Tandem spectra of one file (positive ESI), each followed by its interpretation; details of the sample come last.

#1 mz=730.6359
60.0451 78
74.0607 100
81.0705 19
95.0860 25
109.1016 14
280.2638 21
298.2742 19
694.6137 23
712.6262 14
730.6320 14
Small ions: 109.1016 C8H13+, 95.0860 C7H11+, 81.0705 C6H9+, 74.0607 C3H8NO+, 60.0451 C2H6NO+. No formula scored well. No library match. RT 8.1 min.

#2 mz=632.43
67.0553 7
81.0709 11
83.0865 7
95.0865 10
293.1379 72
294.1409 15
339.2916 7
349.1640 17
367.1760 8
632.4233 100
No formula scored well. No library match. RT 8.1 min.

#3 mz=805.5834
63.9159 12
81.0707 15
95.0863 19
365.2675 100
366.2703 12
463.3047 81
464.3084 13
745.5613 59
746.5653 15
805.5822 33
Small ions: 95.0863 C7H11+, 81.0707 C6H9+. No formula scored well. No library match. RT 8.1 min.

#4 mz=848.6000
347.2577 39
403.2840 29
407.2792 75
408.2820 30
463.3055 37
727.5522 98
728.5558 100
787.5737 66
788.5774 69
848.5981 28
No formula scored well. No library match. RT 8.1 min.

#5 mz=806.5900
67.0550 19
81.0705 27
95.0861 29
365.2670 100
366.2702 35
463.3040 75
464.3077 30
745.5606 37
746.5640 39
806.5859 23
Small ions: 95.0861 C7H11+, 81.0705 C6H9+, 67.0550 C5H7+. No formula scored well. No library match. RT 8.1 min.

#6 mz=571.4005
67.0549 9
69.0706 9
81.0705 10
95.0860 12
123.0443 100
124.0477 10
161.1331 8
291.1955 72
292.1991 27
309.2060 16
Small ions: 161.1331 C12H17+, 123.0443 C7H7O2+, 95.0860 C7H11+, 81.0705 C6H9+, 69.0706 C5H9+, 67.0549 C5H7+. No formula scored well. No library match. RT 8.2 min.

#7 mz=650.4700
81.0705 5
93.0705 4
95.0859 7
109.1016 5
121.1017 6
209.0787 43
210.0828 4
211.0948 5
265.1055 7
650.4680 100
Small ions: 109.1016 C8H13+, 95.0859 C7H11+, 93.0705 C7H9+, 81.0705 C6H9+. No formula scored well. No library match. RT 8.2 min.

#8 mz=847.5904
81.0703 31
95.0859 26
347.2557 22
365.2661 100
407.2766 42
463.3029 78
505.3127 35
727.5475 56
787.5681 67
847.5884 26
Small ions: 95.0859 C7H11+, 81.0703 C6H9+. No formula scored well. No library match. RT 8.3 min.

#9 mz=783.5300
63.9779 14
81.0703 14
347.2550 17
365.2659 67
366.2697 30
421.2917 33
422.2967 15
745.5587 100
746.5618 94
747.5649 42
Small ions: 81.0703 C6H9+. No formula scored well. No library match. RT 8.3 min.

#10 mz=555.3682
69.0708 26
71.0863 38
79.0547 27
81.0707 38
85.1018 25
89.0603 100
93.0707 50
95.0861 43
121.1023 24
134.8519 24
Small ions: 95.0861 C7H11+, 93.0707 C7H9+, 89.0603 C4H9O2+, 85.1018 C6H13+, 81.0707 C6H9+, 79.0547 C6H7+, 71.0863 C5H11+. Commonly read as 89.0603 (polyethylene glycol unit), though other structures fit. No formula scored well. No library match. RT 8.3 min.

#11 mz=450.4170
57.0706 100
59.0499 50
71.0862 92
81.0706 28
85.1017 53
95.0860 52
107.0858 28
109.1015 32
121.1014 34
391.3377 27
Small ions: 109.1015 C8H13+, 107.0858 C8H11+, 95.0860 C7H11+, 85.1017 C6H13+, 81.0706 C6H9+, 71.0862 C5H11+, 59.0499 C3H7O+, 57.0706 C4H9+. No formula scored well. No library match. RT 8.4 min.

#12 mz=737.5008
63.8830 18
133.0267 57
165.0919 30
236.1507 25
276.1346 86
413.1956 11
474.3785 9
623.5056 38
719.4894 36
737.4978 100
Small ions: 165.0919 C10H13O2+. No formula scored well. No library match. RT 8.4 min.

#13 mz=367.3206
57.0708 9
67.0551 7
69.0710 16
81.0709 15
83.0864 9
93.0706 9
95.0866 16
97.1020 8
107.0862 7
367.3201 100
Small ions: 107.0862 C8H11+, 97.1020 C7H13+, 93.0706 C7H9+, 83.0864 C6H11+, 67.0551 C5H7+. No formula scored well. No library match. RT 8.4 min.

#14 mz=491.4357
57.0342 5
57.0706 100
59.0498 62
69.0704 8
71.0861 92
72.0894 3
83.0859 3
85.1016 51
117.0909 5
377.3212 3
Small ions: 85.1016 C6H13+, 71.0861 C5H11+, 69.0704 C5H9+, 59.0498 C3H7O+, 57.0706 C4H9+. No formula scored well. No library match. RT 8.5 min.

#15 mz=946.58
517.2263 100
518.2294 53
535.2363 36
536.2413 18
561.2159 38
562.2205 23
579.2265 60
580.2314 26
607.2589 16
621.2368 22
Ion formula probably C57H77N4O8+. The selected precursor is its M+1 isotope peak. RT 8.6 min.

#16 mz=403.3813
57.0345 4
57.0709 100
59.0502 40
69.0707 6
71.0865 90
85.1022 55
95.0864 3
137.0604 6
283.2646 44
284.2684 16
Small ions: 137.0604 C8H9O2+, 69.0707 C5H9+. No formula scored well. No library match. RT 8.7 min.

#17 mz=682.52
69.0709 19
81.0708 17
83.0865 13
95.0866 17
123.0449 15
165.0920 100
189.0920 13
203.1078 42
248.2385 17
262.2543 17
Small ions: 165.0920 C10H13O2+, 123.0449 C7H7O2+, 83.0865 C6H11+. No formula scored well. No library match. RT 8.7 min.

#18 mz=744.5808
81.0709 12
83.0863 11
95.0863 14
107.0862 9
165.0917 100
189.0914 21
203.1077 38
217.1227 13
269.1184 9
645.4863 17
Small ions: 165.0917 C10H13O2+, 107.0862 C8H11+, 95.0863 C7H11+, 83.0863 C6H11+. No formula scored well. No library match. RT 8.7 min.

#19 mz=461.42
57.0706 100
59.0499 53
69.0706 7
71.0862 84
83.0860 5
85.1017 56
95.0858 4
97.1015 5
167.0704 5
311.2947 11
Small ions: 85.1017 C6H13+, 83.0860 C6H11+, 71.0862 C5H11+, 69.0706 C5H9+, 59.0499 C3H7O+, 57.0706 C4H9+. No formula scored well. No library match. RT 8.9 min.

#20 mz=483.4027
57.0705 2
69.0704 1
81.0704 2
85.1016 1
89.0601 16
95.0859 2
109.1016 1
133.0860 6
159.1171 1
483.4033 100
Small ions: 159.1171 C12H15+, 109.1016 C8H13+, 95.0859 C7H11+, 89.0601 C4H9O2+, 81.0704 C6H9+, 57.0705 C4H9+. Commonly read as 89.0601 (polyethylene glycol unit), though other structures fit. No formula scored well. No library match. RT 8.9 min.

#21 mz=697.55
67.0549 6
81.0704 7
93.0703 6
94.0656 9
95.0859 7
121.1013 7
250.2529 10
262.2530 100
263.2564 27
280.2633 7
Small ions: 95.0859 C7H11+, 94.0656 C6H8N+, 93.0703 C7H9+, 81.0704 C6H9+, 67.0549 C5H7+. No formula scored well. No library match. RT 9.1 min.

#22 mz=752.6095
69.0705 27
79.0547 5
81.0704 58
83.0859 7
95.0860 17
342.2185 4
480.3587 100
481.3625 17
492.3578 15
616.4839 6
Small ions: 95.0860 C7H11+, 83.0859 C6H11+, 81.0704 C6H9+, 69.0705 C5H9+. No formula scored well. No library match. RT 9.2 min.

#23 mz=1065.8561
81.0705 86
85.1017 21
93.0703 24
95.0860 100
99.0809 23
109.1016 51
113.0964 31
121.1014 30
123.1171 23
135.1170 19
Small ions: 113.0964 C7H13O+, 109.1016 C8H13+, 99.0809 C6H11O+, 95.0860 C7H11+, 93.0703 C7H9+, 85.1017 C6H13+, 81.0705 C6H9+. No formula scored well. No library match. RT 9.2 min.

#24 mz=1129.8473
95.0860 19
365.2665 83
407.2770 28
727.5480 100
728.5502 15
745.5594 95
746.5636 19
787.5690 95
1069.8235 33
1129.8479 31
Small ions: 95.0860 C7H11+. No formula scored well. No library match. RT 9.2 min.

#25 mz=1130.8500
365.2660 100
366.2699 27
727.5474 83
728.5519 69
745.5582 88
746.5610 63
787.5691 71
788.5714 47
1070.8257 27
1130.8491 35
No formula scored well. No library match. RT 9.3 min.

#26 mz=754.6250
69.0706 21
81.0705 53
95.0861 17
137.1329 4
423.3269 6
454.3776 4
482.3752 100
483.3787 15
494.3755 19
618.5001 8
Small ions: 95.0861 C7H11+, 81.0705 C6H9+, 69.0706 C5H9+. No formula scored well. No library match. RT 9.3 min.

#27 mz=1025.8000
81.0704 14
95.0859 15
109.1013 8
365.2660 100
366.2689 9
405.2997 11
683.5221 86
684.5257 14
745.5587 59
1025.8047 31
Small ions: 109.1013 C8H13+, 95.0859 C7H11+, 81.0704 C6H9+. No formula scored well. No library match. RT 10.7 min.

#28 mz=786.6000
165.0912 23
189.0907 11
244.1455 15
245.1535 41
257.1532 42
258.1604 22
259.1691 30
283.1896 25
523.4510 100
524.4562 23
No formula scored well. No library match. RT 10.7 min.

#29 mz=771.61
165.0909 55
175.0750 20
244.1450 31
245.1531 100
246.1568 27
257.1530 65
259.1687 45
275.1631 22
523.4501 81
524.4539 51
No formula scored well. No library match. RT 11.0 min.

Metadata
Source: Euphorbiaceae
Instrument: Q-Exactive Plus
Preparation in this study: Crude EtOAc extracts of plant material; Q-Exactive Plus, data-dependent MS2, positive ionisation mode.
Method: Q-Exactive Plus, ddMS2, positive mode
Setting: New Caledonia
Extract: ethyl acetate
Material: plant crude extract
Project: New Caledonian Euphorbiaceae part1
